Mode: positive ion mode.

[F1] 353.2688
67.0551 / 819 <C5H7+>
79.0550 / 456 <C6H7+>
81.0706 / 939 <C6H9+>
91.0549 / 171 <C7H7+>
93.0705 / 579 <C7H9+>
95.0861 / 722 <C7H11+>
105.0702 / 148 <C8H9+>
107.0860 / 359 <C8H11+>
109.1018 / 312 <C8H13+>
121.1016 / 326 <C9H13+>
123.1170 / 175 <C9H15+>
131.0857 / 182 <C10H11+>
135.1172 / 365 <C10H15+>
149.1327 / 215 <C11H17+>
173.1330 / 176 <C13H17+>
243.2113 / 285 <C18H27+>
261.2216 / 999 <C18H29O+ (loss of C3H8O3)>
353.2690 / 400 <C21H37O4+ (precursor)>
Annotation: Tentatively the lipid MG 18:3 (C21H36O4, [M+H]+). CE 27.5.

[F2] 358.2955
55.0551 / 351 <C4H7+>
56.9656 / 295
67.0551 / 482 <C5H7+>
69.0708 / 313 <C5H9+>
79.0551 / 413 <C6H7+>
81.0705 / 455 <C6H9+>
83.0863 / 290 <C6H11+>
95.0497 / 287 <C6H7O+>
95.0861 / 391 <C7H11+>
98.9757 / 688
105.0702 / 303 <C8H9+>
109.0650 / 340 <C7H9O+>
119.0857 / 335 <C9H11+>
137.0597 / 359 <C8H9O2+>
204.7650 / 294
335.2065 / 999
346.9679 / 281
353.2149 / 434
Annotation: Ion formula probably C20H40NO4+. CE 27.5.

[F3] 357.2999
55.0551 / 592 <C4H7+>
57.0708 / 433 <C4H9+>
67.0551 / 825 <C5H7+>
69.0707 / 999 <C5H9+>
79.0550 / 419 <C6H7+>
81.0706 / 887 <C6H9+>
83.0862 / 644 <C6H11+>
93.0705 / 619 <C7H9+>
95.0861 / 807 <C7H11+>
97.1018 / 439 <C7H13+>
107.0859 / 406 <C8H11+>
109.1015 / 440 <C8H13+>
121.1014 / 905 <C9H13+>
135.1170 / 618 <C10H15+>
149.1326 / 267 <C11H17+>
247.2422 / 666 <C18H31+>
265.2527 / 786 <C18H33O+ (loss of C3H8O3)>
339.2894 / 612 <C21H39O3+ (loss of H2O)>
Annotation: Tentatively the lipid MG 18:1 (C21H40O4, [M+H]+). CE 27.5.

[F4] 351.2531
67.0551 / 403 <C5H7+>
79.0549 / 581 <C6H7+>
81.0706 / 538 <C6H9+>
91.0548 / 471 <C7H7+>
93.0705 / 777 <C7H9+>
95.0860 / 381 <C7H11+>
105.0703 / 529 <C8H9+>
107.0860 / 489 <C8H11+>
119.0858 / 464 <C9H11+>
121.1016 / 326 <C9H13+>
133.1013 / 440 <C10H13+>
135.1170 / 347 <C10H15+>
147.1169 / 440 <C11H15+>
149.1327 / 234 <C11H17+>
161.1326 / 279 <C12H17+>
241.1950 / 305 <C18H25+>
259.2059 / 999 <C18H27O+ (loss of C3H8O3)>
351.2531 / 743 <C21H35O4+ (precursor)>
Annotation: Ion C21H35O4+, likely [M+H]+ of C21H34O4; structure open. CE 27.5.

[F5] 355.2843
55.0552 / 285 <C4H7+>
67.0551 / 750 <C5H7+>
69.0707 / 412 <C5H9+>
79.0549 / 240 <C6H7+>
81.0706 / 999 <C6H9+>
83.0862 / 249 <C6H11+>
91.0549 / 183 <C7H7+>
93.0704 / 332 <C7H9+>
95.0861 / 888 <C7H11+>
97.1017 / 233 <C7H13+>
107.0860 / 198 <C8H11+>
109.1016 / 433 <C8H13+>
121.1014 / 301 <C9H13+>
123.1170 / 257 <C9H15+>
133.1013 / 175 <C10H13+>
245.2266 / 506 <C18H29+>
263.2372 / 567 <C18H31O+ (loss of C3H8O3)>
337.2739 / 440 <C21H37O3+ (loss of H2O)>
Annotation: Ion C21H39O4+, likely [M+H]+ of C21H38O4; structure open. CE 27.5.

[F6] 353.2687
67.0551 / 941 <C5H7+>
79.0549 / 474 <C6H7+>
81.0706 / 921 <C6H9+>
91.0549 / 211 <C7H7+>
93.0705 / 514 <C7H9+>
95.0861 / 625 <C7H11+>
105.0703 / 180 <C8H9+>
107.0859 / 409 <C8H11+>
109.1015 / 341 <C8H13+>
121.1015 / 290 <C9H13+>
123.1168 / 173 <C9H15+>
131.0857 / 212 <C10H11+>
135.1169 / 271 <C10H15+>
145.1013 / 171 <C11H13+>
149.1325 / 195 <C11H17+>
243.2109 / 279 <C18H27+>
261.2214 / 999 <C18H29O+ (loss of C3H8O3)>
353.2689 / 321 <C21H37O4+ (precursor)>
Annotation: Tentatively the lipid MG 18:3 (C21H36O4, [M+H]+). CE 27.5.

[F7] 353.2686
67.0551 / 888 <C5H7+>
79.0549 / 440 <C6H7+>
81.0706 / 996 <C6H9+>
91.0548 / 199 <C7H7+>
93.0705 / 521 <C7H9+>
95.0861 / 755 <C7H11+>
107.0860 / 365 <C8H11+>
109.1016 / 388 <C8H13+>
121.1015 / 323 <C9H13+>
123.1172 / 228 <C9H15+>
131.0858 / 242 <C10H11+>
135.1169 / 246 <C10H15+>
145.1015 / 162 <C11H13+>
149.1326 / 191 <C11H17+>
159.1169 / 159 <C12H15+>
243.2107 / 250 <C18H27+>
261.2215 / 999 <C18H29O+ (loss of C3H8O3)>
353.2689 / 316 <C21H37O4+ (precursor)>
Annotation: Tentatively the lipid MG 18:3 (C21H36O4, [M+H]+). CE 27.5.

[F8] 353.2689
55.0552 / 157 <C4H7+>
67.0551 / 810 <C5H7+>
79.0550 / 554 <C6H7+>
81.0706 / 863 <C6H9+>
91.0548 / 242 <C7H7+>
93.0705 / 671 <C7H9+>
95.0861 / 680 <C7H11+>
105.0704 / 229 <C8H9+>
107.0860 / 429 <C8H11+>
109.1016 / 254 <C8H13+>
121.1016 / 280 <C9H13+>
131.0861 / 181 <C10H11+>
135.1171 / 250 <C10H15+>
145.1012 / 162 <C11H13+>
149.1328 / 224 <C11H17+>
163.1484 / 192 <C12H19+>
243.2109 / 373 <C18H27+>
261.2216 / 999 <C18H29O+ (loss of C3H8O3)>
Annotation: Tentatively the lipid MG 18:3 (C21H36O4, [M+H]+). CE 27.5.

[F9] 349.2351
67.0550 / 53 <C5H7+>
69.0707 / 24 <C5H9+>
79.0550 / 18 <C6H7+>
81.0707 / 51 <C6H9+>
83.0862 / 18 <C6H11+>
93.0704 / 42 <C7H9+>
95.0861 / 46 <C7H11+>
105.0701 / 17 <C8H9+>
107.0858 / 18 <C8H11+>
109.1013 / 15 <C8H13+>
119.0858 / 21 <C9H11+>
121.1018 / 34 <C9H13+>
123.0808 / 45 <C8H11O+>
135.1169 / 26 <C10H15+>
147.1173 / 15 <C11H15+>
179.1431 / 55 <C12H19O+>
184.0744 / 15
349.2353 / 999 <C19H34NaO4+ (precursor)>
Annotation: Ion formula probably C19H34NaO4+. CE 27.5.

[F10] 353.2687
67.0551 / 822 <C5H7+>
79.0550 / 396 <C6H7+>
81.0706 / 790 <C6H9+>
91.0549 / 198 <C7H7+>
93.0705 / 519 <C7H9+>
95.0861 / 643 <C7H11+>
105.0703 / 159 <C8H9+>
107.0860 / 378 <C8H11+>
109.1017 / 320 <C8H13+>
121.1014 / 323 <C9H13+>
123.1170 / 184 <C9H15+>
131.0858 / 219 <C10H11+>
135.1170 / 293 <C10H15+>
149.1327 / 202 <C11H17+>
159.1170 / 168 <C12H15+>
243.2111 / 273 <C18H27+>
261.2215 / 999 <C18H29O+ (loss of C3H8O3)>
353.2692 / 320 <C21H37O4+ (precursor)>
Annotation: Tentatively the lipid MG 18:3 (C21H36O4, [M+H]+). CE 27.5.

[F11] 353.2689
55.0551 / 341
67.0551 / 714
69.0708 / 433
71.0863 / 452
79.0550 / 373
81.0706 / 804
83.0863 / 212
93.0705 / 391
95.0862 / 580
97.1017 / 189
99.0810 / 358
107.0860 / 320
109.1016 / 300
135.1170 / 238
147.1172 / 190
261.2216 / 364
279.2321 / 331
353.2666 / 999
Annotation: Small ions: 147.1172 C11H15+, 135.1170 C10H15+, 109.1016 C8H13+, 107.0860 C8H11+, 99.0810 C6H11O+, 97.1017 C7H13+, 95.0862 C7H11+, 93.0705 C7H9+, 81.0706 C6H9+. CE 27.5.

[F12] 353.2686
67.0551 / 948 <C5H7+>
69.0707 / 151 <C5H9+>
79.0550 / 430 <C6H7+>
81.0706 / 999 <C6H9+>
91.0548 / 205 <C7H7+>
93.0705 / 627 <C7H9+>
95.0861 / 775 <C7H11+>
105.0706 / 166 <C8H9+>
107.0861 / 378 <C8H11+>
109.1016 / 412 <C8H13+>
121.1015 / 389 <C9H13+>
123.1171 / 282 <C9H15+>
131.0856 / 192 <C10H11+>
135.1171 / 256 <C10H15+>
149.1326 / 224 <C11H17+>
243.2110 / 283 <C18H27+>
261.2215 / 993 <C18H29O+ (loss of C3H8O3)>
353.2692 / 324 <C21H37O4+ (precursor)>
Annotation: Tentatively the lipid MG 18:3 (C21H36O4, [M+H]+). CE 27.5.

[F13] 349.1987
55.0550 / 12 <C4H7+>
67.0550 / 26 <C5H7+>
69.0706 / 12 <C5H9+>
69.9354 / 11
69.9396 / 14
79.0549 / 13 <C6H7+>
81.0706 / 40 <C6H9+>
91.0549 / 17 <C7H7+>
93.0703 / 15 <C7H9+>
95.0859 / 22 <C7H11+>
105.0705 / 12 <C8H9+>
107.0861 / 12 <C8H11+>
109.0651 / 18 <C7H9O+>
119.0859 / 15 <C9H11+>
123.0807 / 15 <C8H11O+>
179.1428 / 31 <C12H19O+>
275.2012 / 18 <C18H27O2+ (loss of H3NaO3)>
349.1988 / 999 <C18H30NaO5+ (precursor)>
Annotation: Ion formula probably C18H30NaO5+. This spectrum alone may not be enough to confirm it. CE 27.5.

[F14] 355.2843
55.0552 / 261 <C4H7+>
67.0551 / 733 <C5H7+>
69.0707 / 330 <C5H9+>
79.0550 / 230 <C6H7+>
81.0706 / 999 <C6H9+>
83.0862 / 260 <C6H11+>
91.0548 / 202 <C7H7+>
93.0705 / 293 <C7H9+>
95.0861 / 845 <C7H11+>
107.0860 / 191 <C8H11+>
109.1016 / 477 <C8H13+>
121.1014 / 309 <C9H13+>
123.1172 / 213 <C9H15+>
133.1014 / 201 <C10H13+>
163.1484 / 173 <C12H19+>
245.2267 / 659 <C18H29+>
263.2371 / 736 <C18H31O+ (loss of C3H8O3)>
337.2737 / 367 <C21H37O3+ (loss of H2O)>
Annotation: Ion C21H39O4+, likely [M+H]+ of C21H38O4; structure open. CE 27.5.

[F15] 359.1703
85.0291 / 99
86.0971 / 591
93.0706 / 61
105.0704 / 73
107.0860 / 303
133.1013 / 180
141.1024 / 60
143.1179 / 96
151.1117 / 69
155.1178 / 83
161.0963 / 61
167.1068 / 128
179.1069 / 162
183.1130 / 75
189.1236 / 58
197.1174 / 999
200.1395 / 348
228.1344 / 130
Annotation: Neutral losses: C6H10O5 to 197.1174, C6H12O6 to 179.1069. Small ions: 155.1178 C8H15N2O+, 151.1117 C10H15O+, 143.1179 C7H15N2O+, 141.1024 C7H13N2O+, 133.1013 C10H13+, 107.0860 C8H11+, 105.0704 C8H9+, 93.0706 C7H9+, 86.0971 C5H12N+, 85.0291 C4H5O2+. Possible markers: 86.0971 (leucine or isoleucine immonium). CE 27.5.

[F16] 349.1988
81.0704 / 5 <C6H9+>
95.0860 / 5 <C7H11+>
111.0421 / 5 <C4H8NaO2+>
137.0577 / 10 <C6H10NaO2+>
158.0451 / 10
253.1288 / 6
261.1462 / 30 <C14H22NaO3+ (loss of C4H8O2)>
349.1986 / 999 <C18H30NaO5+ (precursor)>
Annotation: Ion formula probably C18H30NaO5+. CE 27.5.

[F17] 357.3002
55.0551 / 677 <C4H7+>
57.0708 / 408 <C4H9+>
67.0551 / 653 <C5H7+>
69.0707 / 999 <C5H9+>
79.0550 / 381 <C6H7+>
81.0706 / 830 <C6H9+>
83.0862 / 656 <C6H11+>
93.0705 / 514 <C7H9+>
95.0861 / 851 <C7H11+>
97.1018 / 395 <C7H13+>
107.0858 / 396 <C8H11+>
109.1016 / 458 <C8H13+>
121.1015 / 715 <C9H13+>
135.1171 / 632 <C10H15+>
149.1325 / 290 <C11H17+>
247.2422 / 698 <C18H31+>
265.2527 / 835 <C18H33O+ (loss of C3H8O3)>
339.2899 / 751 <C21H39O3+ (loss of H2O)>
Annotation: Tentatively the lipid MG 18:1 (C21H40O4, [M+H]+). CE 27.5.

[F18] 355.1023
57.0344 / 44 <C3H5O+>
71.0136 / 96 <C3H3O2+>
73.0291 / 109 <C3H5O2+>
79.0549 / 59 <C6H7+>
81.0706 / 50 <C6H9+>
85.0291 / 185 <C4H5O2+>
97.0291 / 62 <C5H5O2+>
105.0340 / 999 <C7H5O+>
113.0238 / 89 <C5H5O3+>
119.0860 / 140 <C9H11+>
121.1016 / 60 <C9H13+>
123.0444 / 83 <C7H7O2+>
137.0597 / 53 <C8H9O2+>
141.0184 / 47 <C6H5O4+>
179.0704 / 207 <C10H11O3+>
277.0862 / 66
323.0915 / 139
337.1082 / 50
Annotation: Ion formula C16H19O9+; adduct and structure open. CE 27.5.
Candidates, with the chance of each: O=C(OCC(O)COC1OC(C(=O)O)C(O)C(O)C1O)c1ccccc1 as [M+H-H2O]+: 0.30 | O=C(OCC=COC1OC(C(=O)O)C(O)C(O)C1O)c1ccccc1 as [M+H]+ (in silico): 0.04 | other: 0.66

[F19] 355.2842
55.0551 / 252 <C4H7+>
67.0550 / 731 <C5H7+>
69.0707 / 346 <C5H9+>
79.0549 / 230 <C6H7+>
81.0705 / 999 <C6H9+>
83.0862 / 306 <C6H11+>
93.0704 / 232 <C7H9+>
95.0861 / 886 <C7H11+>
107.0861 / 199 <C8H11+>
109.1016 / 492 <C8H13+>
121.1016 / 330 <C9H13+>
123.1172 / 252 <C9H15+>
133.1012 / 201 <C10H13+>
163.1482 / 193 <C12H19+>
245.2264 / 606 <C18H29+>
263.2371 / 668 <C18H31O+ (loss of C3H8O3)>
337.2733 / 439 <C21H37O3+ (loss of H2O)>
355.2839 / 212 <C21H39O4+ (precursor)>
Annotation: Ion C21H39O4+, likely [M+H]+ of C21H38O4; structure open. CE 27.5.

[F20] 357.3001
55.0551 / 693 <C4H7+>
57.0708 / 450 <C4H9+>
67.0551 / 737 <C5H7+>
69.0707 / 953 <C5H9+>
79.0549 / 452 <C6H7+>
81.0706 / 921 <C6H9+>
83.0862 / 742 <C6H11+>
93.0704 / 620 <C7H9+>
95.0861 / 949 <C7H11+>
97.0653 / 264 <C6H9O+>
97.1017 / 498 <C7H13+>
107.0860 / 556 <C8H11+>
109.1017 / 450 <C8H13+>
121.1015 / 999 <C9H13+>
135.1169 / 632 <C10H15+>
247.2423 / 773 <C18H31+>
265.2529 / 835 <C18H33O+ (loss of C3H8O3)>
339.2891 / 581 <C21H39O3+ (loss of H2O)>
Annotation: Tentatively the lipid MG 18:1 (C21H40O4, [M+H]+). CE 27.5.

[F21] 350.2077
69.0707 / 50 <C5H9+>
70.0660 / 86 <C4H8N+>
72.0816 / 40 <C4H10N+>
84.0815 / 49 <C5H10N+>
86.0971 / 999 <C5H12N+>
120.0811 / 362 <C8H10N+>
129.1020 / 25
135.1172 / 26
153.1276 / 62 <C10H17O+>
157.1337 / 579 <C8H17N2O+>
166.0865 / 87 <C9H12NO2+>
171.1382 / 43 <C10H19O2+>
185.1287 / 226 <C9H17N2O2+>
187.0868 / 28
191.1181 / 78 <C11H15N2O+>
202.1100 / 77
219.1134 / 40 <C12H15N2O2+>
333.1460 / 24
Annotation: Likely Ile-Ala-Phe, CCC(C)C(N)C(=O)NC(C)C(=O)NC(Cc1ccccc1)C(=O)O or a close isomer (C18H27N3O4, [M+H]+). Likely class: Polypeptides. CE 27.5.
Candidates for C18H27N3O4 [M+H]+, with the chance of each: Ile-Ala-Phe, CCC(C)C(N)C(=O)NC(C)C(=O)NC(Cc1ccccc1)C(=O)O: 0.70 | Leu-Ala-Phe, CC(C)CC(N)C(=O)NC(C)C(=O)NC(Cc1ccccc1)C(=O)O: 0.06 | other: 0.24

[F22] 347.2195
55.0552 / 17 <C4H7+>
56.0725 / 13
69.0705 / 18 <C5H9+>
81.0708 / 16
90.0733 / 13
93.0709 / 16
95.0862 / 21 <C7H11+>
107.0861 / 14
123.0443 / 94 <C7H7O2+>
135.0805 / 20 <C9H11O+>
170.9276 / 13
209.1154 / 36 <C10H18NaO3+>
329.2087 / 425 <C19H30NaO3+ (loss of H2O)>
329.2411 / 17
347.2196 / 999 <C19H32NaO4+ (precursor)>
Annotation: Ion C19H32NaO4+, likely [M+Na]+ of C19H32O4; structure open. CE 27.5.

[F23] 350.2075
69.8846 / 26
70.0660 / 94 <C4H8N+>
72.0815 / 37
84.0450 / 23
84.0814 / 60 <C5H10N+>
86.0971 / 999 <C5H12N+>
91.0548 / 27
120.0810 / 641 <C8H10N+>
129.1027 / 28
149.0599 / 27
157.1336 / 616 <C8H17N2O+>
166.0864 / 144 <C9H12NO2+>
177.0538 / 33
185.1286 / 262 <C9H17N2O2+>
191.1179 / 146 <C11H15N2O+>
219.1129 / 68 <C12H15N2O2+>
279.1702 / 36
319.0967 / 39
Annotation: [M+H]+ of C18H27N3O4; a weak lead is Ala-Leu-Phe, CC(C)CC(NC(=O)C(C)N)C(=O)NC(Cc1ccccc1)C(=O)O or something close to it. Likely class: Polypeptides. CE 27.5.
Candidates for C18H27N3O4 [M+H]+, with the chance of each: Ala-Leu-Phe, CC(C)CC(NC(=O)C(C)N)C(=O)NC(Cc1ccccc1)C(=O)O: 0.40 | Ala-Ile-Phe, CCC(C)C(NC(=O)C(C)N)C(=O)NC(Cc1ccccc1)C(=O)O: 0.04 | Ala-Phe-Leu, CC(C)CC(NC(=O)C(Cc1ccccc1)NC(=O)C(C)N)C(=O)O: 0.03 | other: 0.53

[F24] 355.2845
55.0551 / 344 <C4H7+>
67.0551 / 849 <C5H7+>
69.0707 / 429 <C5H9+>
79.0549 / 286 <C6H7+>
81.0706 / 999 <C6H9+>
83.0862 / 332 <C6H11+>
93.0705 / 299 <C7H9+>
95.0861 / 874 <C7H11+>
97.1017 / 203 <C7H13+>
107.0860 / 213 <C8H11+>
109.1016 / 443 <C8H13+>
121.1015 / 268 <C9H13+>
123.1170 / 208 <C9H15+>
133.1014 / 174 <C10H13+>
245.2266 / 456 <C18H29+>
263.2371 / 493 <C18H31O+ (loss of C3H8O3)>
337.2736 / 417 <C21H37O3+ (loss of H2O)>
355.2843 / 261 <C21H39O4+ (precursor)>
Annotation: Ion C21H39O4+, likely [M+H]+ of C21H38O4; structure open. CE 27.5.

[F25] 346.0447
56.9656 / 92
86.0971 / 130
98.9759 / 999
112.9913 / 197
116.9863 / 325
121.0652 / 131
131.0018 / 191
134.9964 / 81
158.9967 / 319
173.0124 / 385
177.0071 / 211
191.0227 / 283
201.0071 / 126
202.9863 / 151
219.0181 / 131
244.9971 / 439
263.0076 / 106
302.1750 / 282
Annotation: Reads as metal adduct ion. CE 27.5.

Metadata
Study organism: Bassia scoparia
Acquired on: Q Exactive
Dataset: Reference metabolome of Bassia scoparia, several tissues, redundant spectra removed
